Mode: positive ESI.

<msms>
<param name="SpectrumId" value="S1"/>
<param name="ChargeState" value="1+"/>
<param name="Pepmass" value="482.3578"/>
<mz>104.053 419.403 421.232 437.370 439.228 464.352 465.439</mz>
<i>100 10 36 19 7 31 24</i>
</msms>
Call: The ion is C24H53NO6P+. A better scan would help confirm this. Some main peaks are unassigned, so the spectrum may be mixed. Elutes at 19.5 min.

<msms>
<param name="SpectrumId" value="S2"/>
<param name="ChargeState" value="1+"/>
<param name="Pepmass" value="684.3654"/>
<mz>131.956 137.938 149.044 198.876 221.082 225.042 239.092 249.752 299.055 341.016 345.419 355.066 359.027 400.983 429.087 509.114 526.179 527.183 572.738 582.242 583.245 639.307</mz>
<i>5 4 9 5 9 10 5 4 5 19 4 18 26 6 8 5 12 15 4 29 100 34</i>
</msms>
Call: Likely siloxane background ion. Elutes at 19.6 min.

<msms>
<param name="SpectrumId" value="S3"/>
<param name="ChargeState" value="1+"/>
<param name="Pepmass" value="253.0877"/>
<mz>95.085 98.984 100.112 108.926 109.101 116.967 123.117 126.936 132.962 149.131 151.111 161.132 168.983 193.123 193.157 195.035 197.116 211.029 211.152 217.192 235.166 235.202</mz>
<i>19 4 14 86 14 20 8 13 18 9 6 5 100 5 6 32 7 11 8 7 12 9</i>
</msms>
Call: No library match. Formula: undetermined. Fragments with one fitting formula: 161.132 C12H17+, 151.111 C10H15O+, 149.131 C11H17+, 123.117 C9H15+, 109.101 C8H13+, 95.085 C7H11+. Elutes at 20.3 min.

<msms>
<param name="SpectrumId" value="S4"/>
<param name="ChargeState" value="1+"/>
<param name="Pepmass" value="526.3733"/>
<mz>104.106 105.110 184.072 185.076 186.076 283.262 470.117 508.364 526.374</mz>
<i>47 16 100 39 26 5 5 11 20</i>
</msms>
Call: Tentative composition C26H55NO7P+. What was isolated is the M+2 isotope of that ion. Elutes at 20.9 min.

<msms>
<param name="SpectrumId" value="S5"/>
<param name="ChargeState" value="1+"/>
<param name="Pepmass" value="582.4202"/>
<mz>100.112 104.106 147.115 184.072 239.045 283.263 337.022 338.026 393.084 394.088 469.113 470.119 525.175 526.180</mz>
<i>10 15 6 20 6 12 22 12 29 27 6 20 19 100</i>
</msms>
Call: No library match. Formula: undetermined. Fragments with one fitting formula: 104.106 C5H14NO+, 100.112 C6H14N+. Elutes at 21.0 min.

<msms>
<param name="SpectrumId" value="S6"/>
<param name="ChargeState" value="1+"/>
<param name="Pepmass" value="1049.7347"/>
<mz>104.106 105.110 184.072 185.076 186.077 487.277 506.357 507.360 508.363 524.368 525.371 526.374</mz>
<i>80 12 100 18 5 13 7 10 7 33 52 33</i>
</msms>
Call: Tentative composition C52H109N2O14P2+. What was isolated is the M+2 isotope of that ion. Elutes at 21.2 min.

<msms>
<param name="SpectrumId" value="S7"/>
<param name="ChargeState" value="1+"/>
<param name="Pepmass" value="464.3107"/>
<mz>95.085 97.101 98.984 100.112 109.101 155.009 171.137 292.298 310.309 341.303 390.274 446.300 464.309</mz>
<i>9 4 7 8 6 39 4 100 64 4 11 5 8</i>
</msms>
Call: Probably LPE O-18:2, C23H46NO6P, as [M+H]+. Elutes at 21.6 min.
Peak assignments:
95.085 = C7H11+
97.101 = C7H13+
98.984 = H4O4P+
100.112 = C6H14N+
109.101 = C8H13+
155.009 = C3H8O5P+
171.137 = C10H19O2+
292.298 = C20H38N+
310.309 = C20H40NO+
341.303 = C21H41O3+
390.274 = C20H41NO4P+ (loss of C3H6O2)
446.300 = C23H45NO5P+ (loss of H2O)
464.309 = precursor

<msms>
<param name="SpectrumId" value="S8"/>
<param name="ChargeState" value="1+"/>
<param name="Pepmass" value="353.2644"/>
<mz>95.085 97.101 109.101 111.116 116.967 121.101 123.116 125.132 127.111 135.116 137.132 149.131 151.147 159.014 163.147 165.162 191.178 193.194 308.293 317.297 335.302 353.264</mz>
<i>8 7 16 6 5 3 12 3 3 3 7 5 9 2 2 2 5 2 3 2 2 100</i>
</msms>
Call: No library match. Formula: undetermined. Fragments with one fitting formula: 151.147 C11H19+, 149.131 C11H17+, 137.132 C10H17+, 135.116 C10H15+, 125.132 C9H17+, 123.116 C9H15+, 121.101 C9H13+, 111.116 C8H15+, 109.101 C8H13+, 97.101 C7H13+, 95.085 C7H11+. Elutes at 21.9 min.

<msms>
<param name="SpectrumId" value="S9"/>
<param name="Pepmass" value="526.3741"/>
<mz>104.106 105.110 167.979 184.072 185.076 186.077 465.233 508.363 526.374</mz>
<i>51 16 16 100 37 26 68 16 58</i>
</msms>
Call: The ion is C26H55NO7P+. What was isolated is the M+2 isotope of that ion. Elutes at 22.0 min.

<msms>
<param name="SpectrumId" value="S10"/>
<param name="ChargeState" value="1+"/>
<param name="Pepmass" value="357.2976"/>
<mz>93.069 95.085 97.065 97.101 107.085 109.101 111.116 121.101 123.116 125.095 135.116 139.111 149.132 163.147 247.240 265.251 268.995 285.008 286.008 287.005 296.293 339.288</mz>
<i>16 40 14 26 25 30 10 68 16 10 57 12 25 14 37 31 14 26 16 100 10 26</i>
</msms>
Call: The ion is C21H41O4+. Class: Glycerolipids. Elutes at 22.1 min.
Peak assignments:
93.069 = C7H9+
95.085 = C7H11+
97.065 = C6H9O+
97.101 = C7H13+
107.085 = C8H11+
109.101 = C8H13+
111.116 = C8H15+
121.101 = C9H13+
123.116 = C9H15+
125.095 = C8H13O+
135.116 = C10H15+
139.111 = C9H15O+
149.132 = C11H17+
163.147 = C12H19+
247.240 = C18H31+
265.251 = C18H33O+ (loss of C3H8O3)
339.288 = C21H39O3+ (loss of H2O)

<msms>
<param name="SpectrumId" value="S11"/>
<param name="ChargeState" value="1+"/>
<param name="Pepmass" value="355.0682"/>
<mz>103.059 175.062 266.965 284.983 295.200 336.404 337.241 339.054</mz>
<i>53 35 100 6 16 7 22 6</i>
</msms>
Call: Likely siloxane background ion. A better scan would help confirm this. Elutes at 22.2 min.

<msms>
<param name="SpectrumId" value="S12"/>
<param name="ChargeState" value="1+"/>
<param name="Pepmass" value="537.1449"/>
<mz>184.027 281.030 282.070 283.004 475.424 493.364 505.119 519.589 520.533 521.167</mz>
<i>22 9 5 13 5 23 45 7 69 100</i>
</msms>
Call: Likely siloxane background ion. A better scan would help confirm this. Elutes at 22.6 min.

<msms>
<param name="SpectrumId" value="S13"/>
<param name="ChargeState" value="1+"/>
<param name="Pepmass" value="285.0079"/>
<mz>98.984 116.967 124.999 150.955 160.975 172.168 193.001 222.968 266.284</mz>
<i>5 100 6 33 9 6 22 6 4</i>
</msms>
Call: Likely inorganic or metal-containing ion. Elutes at 22.7 min.

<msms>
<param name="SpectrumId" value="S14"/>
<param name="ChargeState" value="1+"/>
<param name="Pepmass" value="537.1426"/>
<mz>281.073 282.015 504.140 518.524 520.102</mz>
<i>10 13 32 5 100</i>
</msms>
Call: Likely siloxane background ion. A better scan would help confirm this. Elutes at 22.9 min.

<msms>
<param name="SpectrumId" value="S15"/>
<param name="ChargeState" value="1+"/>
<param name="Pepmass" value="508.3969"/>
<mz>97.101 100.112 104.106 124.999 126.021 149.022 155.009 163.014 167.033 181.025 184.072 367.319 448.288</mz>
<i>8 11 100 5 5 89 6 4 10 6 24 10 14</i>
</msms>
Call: Tentative composition C30H54NO5+. A better scan would help confirm this. Elutes at 23.0 min.
Peak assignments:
97.101 = C7H13+
100.112 = C6H14N+
104.106 = C5H14NO+
149.022 = C8H5O3+
167.033 = C8H7O4+
184.072 = C9H12O4+•
367.319 = C23H43O3+

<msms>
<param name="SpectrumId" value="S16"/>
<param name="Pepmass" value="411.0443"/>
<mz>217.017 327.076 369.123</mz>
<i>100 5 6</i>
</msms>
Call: Likely inorganic or metal-containing ion. A better scan would help confirm this. Elutes at 23.0 min.

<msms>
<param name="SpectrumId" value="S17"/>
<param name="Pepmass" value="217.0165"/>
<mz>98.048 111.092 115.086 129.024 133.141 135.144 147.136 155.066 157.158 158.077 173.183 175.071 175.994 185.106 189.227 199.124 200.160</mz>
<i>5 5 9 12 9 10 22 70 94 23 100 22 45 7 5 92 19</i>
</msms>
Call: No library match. Formula: undetermined. Elutes at 23.4 min.

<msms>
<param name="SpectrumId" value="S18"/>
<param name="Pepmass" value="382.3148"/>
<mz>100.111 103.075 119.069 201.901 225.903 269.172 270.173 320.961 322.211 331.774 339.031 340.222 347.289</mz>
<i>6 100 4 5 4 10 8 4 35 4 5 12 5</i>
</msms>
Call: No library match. Formula: undetermined. Fragments with one fitting formula: 103.075 C5H11O2+, 100.111 C6H14N+. Elutes at 23.5 min.

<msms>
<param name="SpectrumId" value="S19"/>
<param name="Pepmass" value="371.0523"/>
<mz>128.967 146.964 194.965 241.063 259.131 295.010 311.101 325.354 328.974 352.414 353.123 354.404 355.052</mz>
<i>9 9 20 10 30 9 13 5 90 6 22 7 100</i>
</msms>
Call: Likely metal adduct ion. A better scan would help confirm this. Elutes at 23.7 min.

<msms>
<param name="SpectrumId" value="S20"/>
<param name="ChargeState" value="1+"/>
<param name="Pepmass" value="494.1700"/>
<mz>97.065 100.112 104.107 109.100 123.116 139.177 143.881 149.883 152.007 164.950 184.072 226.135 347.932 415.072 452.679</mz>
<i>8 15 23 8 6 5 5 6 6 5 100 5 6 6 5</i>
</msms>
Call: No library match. Formula: undetermined. Fragments with one fitting formula: 123.116 C9H15+, 109.100 C8H13+, 104.107 C5H14NO+, 100.112 C6H14N+, 97.065 C6H9O+. Often a marker: 104.107 (choline); isomers are possible. Elutes at 23.8 min.

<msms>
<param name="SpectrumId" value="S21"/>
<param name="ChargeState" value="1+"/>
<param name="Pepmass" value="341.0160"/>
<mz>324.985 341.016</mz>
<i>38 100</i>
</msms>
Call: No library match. Ranked ion formulas (unconfirmed): C10H15O9P2+, score 0.55; C14H14ClN2O2S2+, score 0.20. If right, neutral C10H14O9P2, [M+H]+. Elutes at 23.9 min.

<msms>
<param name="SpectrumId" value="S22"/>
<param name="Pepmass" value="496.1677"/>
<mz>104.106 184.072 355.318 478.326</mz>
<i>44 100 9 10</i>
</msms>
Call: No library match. Ranked ion formulas (unconfirmed): C25H26N3O8+, score 0.26. Fragments with one fitting formula: 104.106 C5H14NO+. Often a marker: 104.106 (choline); isomers are possible. Elutes at 23.9 min.

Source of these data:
Species: Mus musculus
MS platform: LTQ Orbitrap Velos Pro
Study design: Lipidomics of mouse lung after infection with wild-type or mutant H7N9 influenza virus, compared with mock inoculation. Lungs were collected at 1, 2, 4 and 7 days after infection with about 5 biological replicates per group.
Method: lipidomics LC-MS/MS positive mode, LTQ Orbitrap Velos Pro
Material: lung
Time: 7 days
Data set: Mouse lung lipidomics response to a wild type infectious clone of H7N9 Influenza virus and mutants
Keywords: omics, lipidomics, H7N9
